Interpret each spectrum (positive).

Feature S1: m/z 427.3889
103.956: 11, 136.918: 11, 137.143: 12, 141.960: 12, 163.000: 11, 208.007: 10, 324.326: 100 [C21H42NO+ (C4H9NO2 lost)], 325.327: 28, 326.336: 10, 341.218: 10
What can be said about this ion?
Tentative composition C25H51N2O3+. Observed at 10.1 min.
Possible structures for C25H50N2O3 [M+H]+ (probability): carboxymethyl-dimethyl-[3-(octadecanoylamino)propyl]azanium, CCCCCCCCCCCCCCCCCC(=O)NCCC[N+](C)(C)CC(=O)[O-] (0.38); not listed (0.62)

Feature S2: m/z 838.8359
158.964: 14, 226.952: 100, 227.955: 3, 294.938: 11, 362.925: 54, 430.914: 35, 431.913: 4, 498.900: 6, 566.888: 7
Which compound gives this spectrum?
Reads as salt cluster ion (C12H8O20F6Na11+). Observed at 16.2 min.

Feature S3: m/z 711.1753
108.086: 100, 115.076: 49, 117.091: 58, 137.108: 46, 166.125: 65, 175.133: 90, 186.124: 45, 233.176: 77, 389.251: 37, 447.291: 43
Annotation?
Fragments with one fitting formula: 137.108 C8H13N2+, 115.076 C6H11O2+. No confident formula. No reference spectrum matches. Observed at 13.2 min.

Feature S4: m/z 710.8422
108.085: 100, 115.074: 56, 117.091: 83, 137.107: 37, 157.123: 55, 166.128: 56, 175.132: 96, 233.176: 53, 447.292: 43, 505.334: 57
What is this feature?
Fragments with one fitting formula: 157.123 C9H17O2+, 137.107 C8H13N2+. No confident formula. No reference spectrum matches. Observed at 13.3 min.

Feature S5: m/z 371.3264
82.068: 8, 140.997: 8, 184.107: 8, 211.207: 11, 267.028: 7, 268.263: 100 [C17H34NO+ (C4H9NO2 lost)], 269.270: 16, 282.212: 7, 285.175: 13, 331.938: 8
Identity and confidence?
Tentative composition C21H43N2O3+. Observed at 8.1 min.

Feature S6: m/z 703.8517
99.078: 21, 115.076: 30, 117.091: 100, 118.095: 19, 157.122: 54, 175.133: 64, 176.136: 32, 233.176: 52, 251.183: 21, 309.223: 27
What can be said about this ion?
Fragments with one fitting formula: 115.076 C6H11O2+. No confident formula. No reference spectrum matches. Observed at 13.6 min.

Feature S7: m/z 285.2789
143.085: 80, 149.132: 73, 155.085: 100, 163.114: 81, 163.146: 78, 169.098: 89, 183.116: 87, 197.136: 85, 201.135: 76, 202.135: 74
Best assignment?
Tentative composition C18H37O2+. Some main peaks are unassigned, so the spectrum may be mixed. Observed at 11.8 min.

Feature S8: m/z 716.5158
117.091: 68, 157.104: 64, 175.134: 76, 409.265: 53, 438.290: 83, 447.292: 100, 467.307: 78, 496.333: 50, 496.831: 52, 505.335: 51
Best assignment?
Tentative composition C35H74NO13+. This spectrum alone may not be enough to confirm it. Observed at 13.3 min.

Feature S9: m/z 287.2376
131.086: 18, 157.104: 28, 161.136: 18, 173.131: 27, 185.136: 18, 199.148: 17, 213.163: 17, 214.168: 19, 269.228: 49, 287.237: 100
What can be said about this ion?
Ion formula C20H31O+; adduct and structure open. Some main peaks are unassigned, so the spectrum may be mixed. Observed at 12.5 min.

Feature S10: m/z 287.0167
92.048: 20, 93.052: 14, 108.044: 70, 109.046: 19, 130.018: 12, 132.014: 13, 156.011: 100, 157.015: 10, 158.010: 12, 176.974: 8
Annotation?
[M+H]+ of C10H9ClN4O2S; best candidate, uncertain: Sulfachloropyridazine, Nc1ccc(S(=O)(=O)Nc2ccc(Cl)nn2)cc1. What was isolated is the M+2 isotope of that ion. Observed at 3.5 min.

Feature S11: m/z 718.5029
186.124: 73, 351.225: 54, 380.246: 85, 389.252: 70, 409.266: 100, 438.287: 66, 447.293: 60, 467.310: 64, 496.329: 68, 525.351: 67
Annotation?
Ranked ion formulas (unconfirmed): C38H73NO9P+, score 0.13. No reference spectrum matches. Observed at 14.0 min.

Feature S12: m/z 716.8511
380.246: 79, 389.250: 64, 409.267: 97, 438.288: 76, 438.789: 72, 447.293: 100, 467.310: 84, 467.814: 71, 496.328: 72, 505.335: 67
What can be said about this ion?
No confident formula. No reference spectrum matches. Observed at 13.9 min.

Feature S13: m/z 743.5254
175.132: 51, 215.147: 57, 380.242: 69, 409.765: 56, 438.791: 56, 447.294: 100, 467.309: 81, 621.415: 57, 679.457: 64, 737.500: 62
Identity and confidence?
No confident formula. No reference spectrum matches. Observed at 14.3 min.

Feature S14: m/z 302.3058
102.092: 3 [C5H12NO+], 106.086: 10 [C4H12NO2+ (C14H28 lost)], 137.020: 2, 204.956: 2, 231.791: 2, 255.295: 2, 258.274: 4, 284.294: 26 [C18H38NO+ (H2O lost)], 285.303: 4, 302.306: 100 [C18H40NO2+ precursor]
Best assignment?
Tentative composition C18H40NO2+. Observed at 8.0 min.

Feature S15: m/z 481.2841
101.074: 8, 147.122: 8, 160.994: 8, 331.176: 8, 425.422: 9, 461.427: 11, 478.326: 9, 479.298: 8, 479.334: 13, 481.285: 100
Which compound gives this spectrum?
Tentative composition C28H43NaO3P+. This ion alone may not settle the call. Observed at 13.6 min.

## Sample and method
Instrument: maXis
This injection: blank or medium control
Run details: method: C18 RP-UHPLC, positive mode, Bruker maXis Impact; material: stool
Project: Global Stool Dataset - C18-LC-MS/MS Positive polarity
